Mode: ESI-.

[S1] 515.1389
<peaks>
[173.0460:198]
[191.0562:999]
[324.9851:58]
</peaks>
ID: Tentatively O=C(C=Cc1ccc(OC2OC(CO)C(O)C(O)C2O)c(O)c1)OC1CC(O)(C(=O)O)CC(O)C1O or a related isomer (C22H28O14, [M-H]-). Estimated probability 0.51. Retention 120 s. Collision energy 30.
Ranked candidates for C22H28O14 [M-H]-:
- O=C(C=Cc1ccc(OC2OC(CO)C(O)C(O)C2O)c(O)c1)OC1CC(O)(C(=O)O)CC(O)C1O 0.16
- 4-O-(4-O-glucopyranosylcaffeoyl)quinic acid, O=C(C=Cc1ccc(OC2OC(CO)C(O)C(O)C2O)c(O)c1)OC1C(O)CC(O)(C(=O)O)CC1O 0.06
- none of these 0.78

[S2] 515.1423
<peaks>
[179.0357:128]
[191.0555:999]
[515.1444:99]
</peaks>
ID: Tentatively O=C(C=Cc1ccc(OC2OC(CO)C(O)C(O)C2O)c(O)c1)OC1CC(O)(C(=O)O)CC(O)C1O or a related isomer (C22H28O14, [M-H]-). This scan alone may not settle the call. Estimated probability 0.51. Retention 119 s. Collision energy 30.
Ranked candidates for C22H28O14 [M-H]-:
- O=C(C=Cc1ccc(OC2OC(CO)C(O)C(O)C2O)c(O)c1)OC1CC(O)(C(=O)O)CC(O)C1O 0.15
- 4-O-(4-O-glucopyranosylcaffeoyl)quinic acid, O=C(C=Cc1ccc(OC2OC(CO)C(O)C(O)C2O)c(O)c1)OC1C(O)CC(O)(C(=O)O)CC1O 0.05
- none of these 0.80

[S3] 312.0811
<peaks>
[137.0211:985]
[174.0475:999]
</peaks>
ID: Ion formula C14H15O8-; adduct and structure open. What was isolated is the M+1 isotope of that ion. Retention 119 s. Collision energy 30.

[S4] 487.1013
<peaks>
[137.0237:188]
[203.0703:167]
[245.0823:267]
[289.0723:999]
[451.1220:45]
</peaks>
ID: Ion C21H24ClO11-, likely [M+Cl]- of C21H24O11; structure open. Estimated probability 0.79. Retention 110 s. Collision energy 30.

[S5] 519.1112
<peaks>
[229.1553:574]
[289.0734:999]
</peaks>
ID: Best ion formula, uncertain: C22H24NaO13-. Another ion of the same compound would help confirm this. Retention 117 s. Collision energy 30.

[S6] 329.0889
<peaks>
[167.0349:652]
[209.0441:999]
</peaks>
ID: Ion C14H17O9-, likely [M-H]- of C14H18O9; structure open. Estimated probability 0.90. Retention 127 s. Collision energy 30.
Ranked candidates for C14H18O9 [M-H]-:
- Eucalmainoside C, Cc1c(O)cc(O)c(C=O)c1OC1OC(CO)C(O)C(O)C1O 0.07
- Myrciaphenone A, CC(=O)c1c(O)cc(O)cc1OC1OC(CO)C(O)C(O)C1O 0.05
- none of these 0.88

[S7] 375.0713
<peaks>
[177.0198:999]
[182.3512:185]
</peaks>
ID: Tentatively Cryptochlorogenic acid, O=C(C=Cc1ccc(O)c(O)c1)OC1C(O)CC(O)(C(=O)O)CC1O (C16H18O9, [M+Na-2H]-). Class: Organooxygen compounds. Another ion of the same compound would help confirm this. Estimated probability 0.53. Retention 125 s. Collision energy 30.

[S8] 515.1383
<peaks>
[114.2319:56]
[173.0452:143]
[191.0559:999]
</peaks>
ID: Tentatively O=C(C=Cc1ccc(OC2OC(CO)C(O)C(O)C2O)c(O)c1)OC1CC(O)(C(=O)O)CC(O)C1O or a related isomer (C22H28O14, [M-H]-). Estimated probability 0.51. Retention 108 s. Collision energy 30.
Ranked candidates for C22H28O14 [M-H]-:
- O=C(C=Cc1ccc(OC2OC(CO)C(O)C(O)C2O)c(O)c1)OC1CC(O)(C(=O)O)CC(O)C1O 0.16
- 4-O-(4-O-glucopyranosylcaffeoyl)quinic acid, O=C(C=Cc1ccc(OC2OC(CO)C(O)C(O)C2O)c(O)c1)OC1C(O)CC(O)(C(=O)O)CC1O 0.06
- none of these 0.78

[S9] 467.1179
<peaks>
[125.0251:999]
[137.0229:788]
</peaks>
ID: Ion formula C21H23O12-; adduct and structure open. Estimated probability 0.99. Retention 110 s. Collision energy 30.

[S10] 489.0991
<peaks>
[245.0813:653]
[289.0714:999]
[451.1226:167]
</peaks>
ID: Best ion formula, uncertain: C21H24ClO11-. What was isolated is the M+2 isotope of that ion. Estimated probability 0.59. Retention 116 s. Collision energy 30.

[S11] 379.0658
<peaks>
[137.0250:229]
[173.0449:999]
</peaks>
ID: Ion C15H16NaO10-, likely [M-H+HCOONa]- of C14H16O8; structure open. Another ion of the same compound would help confirm this. Estimated probability 0.87. Retention 116 s. Collision energy 30.

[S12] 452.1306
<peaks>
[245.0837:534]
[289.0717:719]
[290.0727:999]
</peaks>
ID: Ion formula C21H23O11-; adduct and structure open. What was isolated is the M+1 isotope of that ion. Retention 115 s. Collision energy 30.

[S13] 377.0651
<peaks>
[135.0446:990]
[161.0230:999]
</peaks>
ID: Best ion formula, uncertain: C15H18ClO9-. Another ion of the same compound would help confirm this. Retention 128 s. Collision energy 30.

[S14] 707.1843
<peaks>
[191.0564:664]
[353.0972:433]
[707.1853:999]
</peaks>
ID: Best ion formula, uncertain: C32H35O18-. This scan alone may not settle the call. Estimated probability 0.80. Retention 125 s. Collision energy 30.

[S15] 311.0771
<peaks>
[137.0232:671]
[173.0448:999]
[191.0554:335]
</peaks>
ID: Ion formula C14H15O8-; adduct and structure open. Class: Organooxygen compounds. Estimated probability 1.00. Retention 123 s. Collision energy 30.

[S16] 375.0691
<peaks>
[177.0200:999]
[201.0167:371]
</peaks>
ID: Tentatively Cryptochlorogenic acid, O=C(C=Cc1ccc(O)c(O)c1)OC1C(O)CC(O)(C(=O)O)CC1O (C16H18O9, [M+Na-2H]-). Class: Organooxygen compounds. Another ion of the same compound would help confirm this. Estimated probability 0.52. Retention 125 s. Collision energy 30.

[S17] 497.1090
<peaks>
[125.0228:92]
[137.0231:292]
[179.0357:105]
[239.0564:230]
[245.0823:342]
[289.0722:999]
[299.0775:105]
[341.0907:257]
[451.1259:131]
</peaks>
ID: Best ion formula, uncertain: C19H26ClO13-. Another ion of the same compound would help confirm this. Retention 109 s. Collision energy 30.

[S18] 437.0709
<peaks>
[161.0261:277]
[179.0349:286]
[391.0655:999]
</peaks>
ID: Best ion formula, uncertain: C17H18NaO12-. Another ion of the same compound would help confirm this. Estimated probability 0.67. Retention 122 s. Collision energy 30.

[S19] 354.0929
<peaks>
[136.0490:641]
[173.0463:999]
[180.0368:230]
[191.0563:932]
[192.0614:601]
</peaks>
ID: Ion formula C16H17O9-; adduct and structure open. What was isolated is the M+1 isotope of that ion. Retention 123 s. Collision energy 30.

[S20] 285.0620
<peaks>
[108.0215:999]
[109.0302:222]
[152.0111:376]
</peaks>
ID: Tentatively O=C(O)c1cc(OC2OCC(O)C(O)C2O)ccc1O or a related isomer (C12H14O8, [M-H]-). Class: Organooxygen compounds. Estimated probability 0.52. Retention 106 s. Collision energy 30.
Ranked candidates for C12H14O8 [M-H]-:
- O=C(O)c1cc(OC2OCC(O)C(O)C2O)ccc1O 0.41
- 2,3-dihydroxybenzoic acid, O=C(O)c1cccc(OC2OCC(O)C(O)C2O)c1O 0.04
- none of these 0.55

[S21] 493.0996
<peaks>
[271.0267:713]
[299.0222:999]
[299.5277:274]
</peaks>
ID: Best ion formula, uncertain: C22H21O13-. This scan alone may not settle the call. Retention 127 s. Collision energy 30.

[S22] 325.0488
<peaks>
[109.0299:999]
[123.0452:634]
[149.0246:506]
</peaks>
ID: Ion C15H14ClO6-, likely [M+Cl]- of C15H14O6; structure open. Estimated probability 0.93. Retention 113 s. Collision energy 30.
Ranked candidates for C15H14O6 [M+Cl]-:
- Fisetinidol-4beta-ol, Oc1ccc2c(c1)OC(c1ccc(O)c(O)c1)C(O)C2O 0.10
- epicatechin, Oc1cc(O)c2c(c1)OC(c1ccc(O)c(O)c1)C(O)C2 0.06
- none of these 0.84

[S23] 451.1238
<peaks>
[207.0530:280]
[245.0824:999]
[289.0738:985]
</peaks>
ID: Ion formula C21H23O11-; adduct and structure open. This scan alone may not settle the call. Retention 128 s. Collision energy 30.

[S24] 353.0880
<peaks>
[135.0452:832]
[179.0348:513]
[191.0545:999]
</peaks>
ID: Likely Chlorogenic Acid, O=C(C=Cc1ccc(O)c(O)c1)OC1CC(O)(C(=O)O)CC(O)C1O (C16H18O9, [M-H]-). Class: Cinnamic acids and derivatives. Estimated probability 0.86. Retention 114 s. Collision energy 30.
Ranked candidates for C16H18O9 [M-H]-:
- Chlorogenic Acid, O=C(C=Cc1ccc(O)c(O)c1)OC1CC(O)(C(=O)O)CC(O)C1O 0.86
- Cryptochlorogenic acid, O=C(C=Cc1ccc(O)c(O)c1)OC1C(O)CC(O)(C(=O)O)CC1O 0.04
- none of these 0.10

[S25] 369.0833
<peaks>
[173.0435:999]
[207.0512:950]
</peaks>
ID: Ion formula C16H17O10-; adduct and structure open. This scan alone may not settle the call. Some main peaks are unassigned, so the spectrum may be mixed. Retention 118 s. Collision energy 30.

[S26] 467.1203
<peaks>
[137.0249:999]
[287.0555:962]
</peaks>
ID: Ion formula C21H23O12-; adduct and structure open. This scan alone may not settle the call. Estimated probability 0.97. Retention 106 s. Collision energy 30.

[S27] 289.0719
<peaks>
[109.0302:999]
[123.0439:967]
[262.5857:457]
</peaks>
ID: Ion formula C15H13O6-; adduct and structure open. This scan alone may not settle the call. Retention 109 s. Collision energy 30.

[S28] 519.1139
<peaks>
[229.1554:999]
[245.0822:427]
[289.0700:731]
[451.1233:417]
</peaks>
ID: Ion formula C22H24NaO13-; adduct and structure open. Class: Flavonoids. Another ion of the same compound would help confirm this. Estimated probability 0.93. Retention 119 s. Collision energy 30.

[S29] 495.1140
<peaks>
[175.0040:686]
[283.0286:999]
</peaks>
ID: Ion formula C22H23O13-; adduct and structure open. This scan alone may not settle the call. Retention 128 s. Collision energy 30.

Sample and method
Organism or sample type: Ipomoea batatas
Mass spectrometer: Shimadzu LCMS-9030
Preparation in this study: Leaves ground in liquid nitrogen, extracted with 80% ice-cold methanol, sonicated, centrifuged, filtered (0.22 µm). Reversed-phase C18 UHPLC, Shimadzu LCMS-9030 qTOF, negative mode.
Material: leaves
Strain: Bellevue
Method: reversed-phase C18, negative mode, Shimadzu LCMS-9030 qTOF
Extract: 80% methanol
Sample metadata: chromatography: Reversed phase; Shim pack Velox C18 (100 x 2.1 mm, 2.7 um)
Project: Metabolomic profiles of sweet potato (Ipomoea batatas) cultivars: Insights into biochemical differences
